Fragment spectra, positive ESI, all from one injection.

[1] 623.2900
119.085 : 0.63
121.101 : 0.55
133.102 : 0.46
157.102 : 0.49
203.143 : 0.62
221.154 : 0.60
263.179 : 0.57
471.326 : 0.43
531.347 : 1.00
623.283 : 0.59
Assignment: By mass alone: 157.102 C12H13+, 133.102 C10H13+, 121.101 C9H13+, 119.085 C9H11+. tR 666 s.

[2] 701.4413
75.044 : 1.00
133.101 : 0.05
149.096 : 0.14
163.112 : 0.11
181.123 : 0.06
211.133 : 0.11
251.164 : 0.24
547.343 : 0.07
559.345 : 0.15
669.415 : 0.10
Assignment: By mass alone: 163.112 C11H15O+, 149.096 C10H13O+, 133.101 C10H13+, 75.044 C3H7O2+. tR 669 s.

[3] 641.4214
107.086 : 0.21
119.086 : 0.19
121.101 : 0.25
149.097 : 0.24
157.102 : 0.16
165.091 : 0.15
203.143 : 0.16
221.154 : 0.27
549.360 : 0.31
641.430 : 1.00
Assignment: By mass alone: 165.091 C10H13O2+, 157.102 C12H13+, 121.101 C9H13+, 119.086 C9H11+, 107.086 C8H11+. tR 692 s.

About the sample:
Source: Pseudo-nitzschia galaxiae
MS platform: Q-Exactive
Study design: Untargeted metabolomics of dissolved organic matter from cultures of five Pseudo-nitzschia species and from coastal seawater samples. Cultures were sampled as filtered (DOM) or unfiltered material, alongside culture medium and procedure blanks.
Extract: unfiltered
Material: culture dissolved organic matter
Study: Pseudonitzschia Metabolomes
Keywords: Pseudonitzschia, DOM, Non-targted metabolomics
